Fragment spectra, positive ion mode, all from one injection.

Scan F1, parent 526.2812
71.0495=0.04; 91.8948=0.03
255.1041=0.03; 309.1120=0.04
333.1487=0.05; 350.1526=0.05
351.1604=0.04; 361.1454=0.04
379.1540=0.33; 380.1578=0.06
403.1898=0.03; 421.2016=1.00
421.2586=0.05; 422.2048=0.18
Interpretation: Tentative composition C30H40NO7+. Another ion of the same compound would help confirm this. RT = 324 s.
Fragment ions: 71.0495 C4H7O+; 333.1487 C22H21O3+; 351.1604 C22H23O4+; 379.1540 C23H23O5+; 421.2016 C26H29O5+; 421.2586 C24H37O6+

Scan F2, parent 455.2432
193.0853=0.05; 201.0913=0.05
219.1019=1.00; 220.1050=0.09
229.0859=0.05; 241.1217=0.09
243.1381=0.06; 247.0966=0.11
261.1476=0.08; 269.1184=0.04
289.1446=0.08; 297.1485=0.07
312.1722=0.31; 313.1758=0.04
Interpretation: Tentative composition C27H35O6+. RT = 325 s.
Fragment ions: 193.0853 C11H13O3+; 201.0913 C13H13O2+; 219.1019 C13H15O3+; 229.0859 C14H13O3+; 241.1217 C16H17O2+; 243.1381 C16H19O2+; 247.0966 C14H15O4+; 289.1446 C17H21O4+; 297.1485 C19H21O3+; 312.1722 C20H24O3+•

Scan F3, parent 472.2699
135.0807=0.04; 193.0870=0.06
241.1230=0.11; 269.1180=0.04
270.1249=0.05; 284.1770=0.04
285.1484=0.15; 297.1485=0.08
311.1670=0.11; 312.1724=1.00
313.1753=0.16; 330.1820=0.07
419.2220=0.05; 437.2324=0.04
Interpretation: C27H38NO6+; most likely C27H34O6 as [M+NH4]+. No structure assigned. RT = 326 s.
Fragment ions: 193.0870 C11H13O3+; 241.1230 C16H17O2+; 269.1180 C17H17O3+; 285.1484 C18H21O3+; 297.1485 C19H21O3+; 312.1724 C20H24O3+•; 419.2220 C27H31O4+ (2 H2O + NH3 lost)

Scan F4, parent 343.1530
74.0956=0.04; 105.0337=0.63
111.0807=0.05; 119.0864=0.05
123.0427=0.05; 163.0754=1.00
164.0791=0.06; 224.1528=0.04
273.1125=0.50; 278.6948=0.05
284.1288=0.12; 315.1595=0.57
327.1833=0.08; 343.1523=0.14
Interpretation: Likely Di(propylene glycol) dibenzoate, CC(COCC(C)OC(=O)c1ccccc1)OC(=O)c1ccccc1 or a close isomer (C20H22O5, [M+H]+). RT = 327 s.
Fragment ions: 105.0337 C7H5O+; 111.0807 C7H11O+; 119.0864 C9H11+; 163.0754 C10H11O2+; 273.1125 C16H17O4+ (C4H6O lost); 315.1595 C19H23O4+ (CO lost); 343.1523 precursor
Ranked candidates for C20H22O5 [M+H]+: Di(propylene glycol) dibenzoate, CC(COCC(C)OC(=O)c1ccccc1)OC(=O)c1ccccc1 (27%); 2-(2-benzoyloxypropoxy)propyl benzoate, CC(COC(=O)c1ccccc1)OCC(C)OC(=O)c1ccccc1 (13%); 3-(3-benzoyloxypropoxy)propyl benzoate, O=C(OCCCOCCCOC(=O)c1ccccc1)c1ccccc1 (6%); not listed (54%)

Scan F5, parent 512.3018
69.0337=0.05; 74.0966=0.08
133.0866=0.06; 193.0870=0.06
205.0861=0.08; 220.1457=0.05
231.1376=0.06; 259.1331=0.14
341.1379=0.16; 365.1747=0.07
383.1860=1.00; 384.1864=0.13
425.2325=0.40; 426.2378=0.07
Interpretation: Ranked ion formulas (unconfirmed): C30H42NO6+ (87% of fragment height). If C30H42NO6+: main product ions: 425.2325 C26H33O5+, 383.1860 C23H27O5+, 365.1747 C23H25O4+, 341.1379 C20H21O5+, 259.1331 C16H19O3+, 231.1376 C15H19O2+, 205.0861 C12H13O3+, 193.0870 C11H13O3+, 74.0966 C4H12N+, 69.0337 C4H5O+. RT = 327 s

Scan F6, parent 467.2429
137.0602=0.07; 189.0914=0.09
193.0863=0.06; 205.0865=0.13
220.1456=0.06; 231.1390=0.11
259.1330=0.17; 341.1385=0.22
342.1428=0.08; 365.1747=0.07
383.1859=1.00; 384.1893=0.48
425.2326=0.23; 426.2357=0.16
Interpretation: Tentative composition C28H35O6+. RT = 327 s.
Fragment ions: 137.0602 C8H9O2+; 189.0914 C12H13O2+; 193.0863 C11H13O3+; 205.0865 C12H13O3+; 231.1390 C15H19O2+; 259.1330 C16H19O3+; 341.1385 C20H21O5+; 365.1747 C23H25O4+; 383.1859 C23H27O5+ (C5H8O lost); 425.2326 C26H33O5+ (C2H2O lost)

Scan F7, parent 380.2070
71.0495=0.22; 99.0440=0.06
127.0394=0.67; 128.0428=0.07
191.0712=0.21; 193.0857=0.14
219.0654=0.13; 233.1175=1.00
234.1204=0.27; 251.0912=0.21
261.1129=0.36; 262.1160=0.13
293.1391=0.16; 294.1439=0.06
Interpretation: C20H30NO6+; most likely C20H26O6 as [M+NH4]+. No structure assigned. RT = 328 s.
Fragment ions: 71.0495 C4H7O+; 99.0440 C5H7O2+; 127.0394 C6H7O3+; 191.0712 C11H11O3+; 193.0857 C11H13O3+; 219.0654 C12H11O4+; 233.1175 C14H17O3+; 251.0912 C13H15O5+; 261.1129 C15H17O4+; 293.1391 C16H21O5+ (C4H9NO lost)

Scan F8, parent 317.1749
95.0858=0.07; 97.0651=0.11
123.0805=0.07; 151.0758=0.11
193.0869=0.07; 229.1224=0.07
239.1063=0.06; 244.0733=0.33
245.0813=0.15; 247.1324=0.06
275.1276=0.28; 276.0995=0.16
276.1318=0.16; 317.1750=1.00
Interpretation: Tentative composition C19H25O4+. RT = 329 s.
Fragment ions: 95.0858 C7H11+; 97.0651 C6H9O+; 151.0758 C9H11O2+; 193.0869 C11H13O3+; 229.1224 C15H17O2+ (C4H8O2 lost); 239.1063 C16H15O2+ (C3H10O2 lost); 245.0813 C14H13O4+ (C5H12 lost); 247.1324 C15H19O3+ (C4H6O lost); 275.1276 C16H19O4+ (C3H6 lost); 317.1750 precursor

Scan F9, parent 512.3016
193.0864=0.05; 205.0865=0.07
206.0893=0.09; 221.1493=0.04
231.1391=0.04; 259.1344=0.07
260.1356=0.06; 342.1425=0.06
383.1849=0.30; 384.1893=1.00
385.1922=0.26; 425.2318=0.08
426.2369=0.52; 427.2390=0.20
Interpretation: Tentative composition C30H42NO6+. Another ion of the same compound would help confirm this. RT = 329 s

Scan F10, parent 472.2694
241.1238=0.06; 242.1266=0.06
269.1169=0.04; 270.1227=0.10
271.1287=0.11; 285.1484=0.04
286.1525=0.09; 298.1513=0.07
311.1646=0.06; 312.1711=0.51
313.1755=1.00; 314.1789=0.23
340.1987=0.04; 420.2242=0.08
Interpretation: Tentative composition C27H38NO6+. Another ion of the same compound would help confirm this. Some main peaks are unassigned, so the spectrum may be mixed. RT = 331 s

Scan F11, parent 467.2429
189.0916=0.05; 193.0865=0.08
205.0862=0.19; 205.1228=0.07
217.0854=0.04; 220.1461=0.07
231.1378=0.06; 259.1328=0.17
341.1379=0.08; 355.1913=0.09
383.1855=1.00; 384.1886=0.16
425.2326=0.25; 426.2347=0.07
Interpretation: Tentative composition C28H35O6+. RT = 332 s.
Fragment ions: 189.0916 C12H13O2+; 193.0865 C11H13O3+; 205.0862 C12H13O3+; 205.1228 C13H17O2+; 231.1378 C15H19O2+; 259.1328 C16H19O3+; 341.1379 C20H21O5+; 355.1913 C22H27O4+; 383.1855 C23H27O5+ (C5H8O lost); 425.2326 C26H33O5+ (C2H2O lost)

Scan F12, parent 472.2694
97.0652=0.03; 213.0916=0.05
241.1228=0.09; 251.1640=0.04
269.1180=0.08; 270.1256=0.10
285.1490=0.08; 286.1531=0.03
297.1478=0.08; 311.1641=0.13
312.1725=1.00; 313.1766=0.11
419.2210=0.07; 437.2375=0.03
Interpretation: C27H38NO6+; most likely C27H34O6 as [M+NH4]+. No structure assigned. RT = 332 s.
Fragment ions: 213.0916 C14H13O2+; 241.1228 C16H17O2+; 269.1180 C17H17O3+; 270.1256 C17H18O3+•; 285.1490 C18H21O3+; 297.1478 C19H21O3+; 311.1641 C20H23O3+; 312.1725 C20H24O3+•; 419.2210 C27H31O4+ (2 H2O + NH3 lost)

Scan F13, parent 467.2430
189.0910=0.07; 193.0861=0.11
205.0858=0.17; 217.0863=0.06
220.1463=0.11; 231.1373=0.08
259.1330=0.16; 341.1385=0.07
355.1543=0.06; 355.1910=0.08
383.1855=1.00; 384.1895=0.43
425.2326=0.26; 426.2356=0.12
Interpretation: Tentative composition C28H35O6+. RT = 333 s.
Fragment ions: 189.0910 C12H13O2+; 193.0861 C11H13O3+; 205.0858 C12H13O3+; 217.0863 C13H13O3+; 220.1463 C14H20O2+•; 231.1373 C15H19O2+; 259.1330 C16H19O3+; 341.1385 C20H21O5+; 355.1543 C21H23O5+; 355.1910 C22H27O4+; 383.1855 C23H27O5+ (C5H8O lost); 425.2326 C26H33O5+ (C2H2O lost)

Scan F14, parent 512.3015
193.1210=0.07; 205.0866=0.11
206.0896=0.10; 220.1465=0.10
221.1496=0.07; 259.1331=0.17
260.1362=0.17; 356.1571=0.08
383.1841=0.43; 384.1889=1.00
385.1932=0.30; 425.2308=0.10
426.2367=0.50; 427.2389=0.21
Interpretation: Tentative composition C30H42NO6+. This scan alone may not settle the call. RT = 333 s

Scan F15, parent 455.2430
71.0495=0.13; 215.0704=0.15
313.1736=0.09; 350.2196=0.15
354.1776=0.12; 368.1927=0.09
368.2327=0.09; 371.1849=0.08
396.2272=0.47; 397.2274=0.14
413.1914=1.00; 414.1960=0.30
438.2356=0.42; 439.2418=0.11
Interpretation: Ion formula C27H35O6+; adduct and structure open. This scan alone may not settle the call. Some main peaks are unassigned, so the spectrum may be mixed. RT = 333 s

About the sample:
Source: Homo sapiens
MS platform: Q Exactive
Preparation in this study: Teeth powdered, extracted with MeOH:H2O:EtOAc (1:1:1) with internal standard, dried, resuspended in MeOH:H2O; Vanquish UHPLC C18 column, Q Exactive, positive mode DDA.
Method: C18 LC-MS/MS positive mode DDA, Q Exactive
Material: tooth crown (enamel and dentin)
Treatment: peroxymonosulfate bleaching
Study: phase 3 300 human teeth samples
Repository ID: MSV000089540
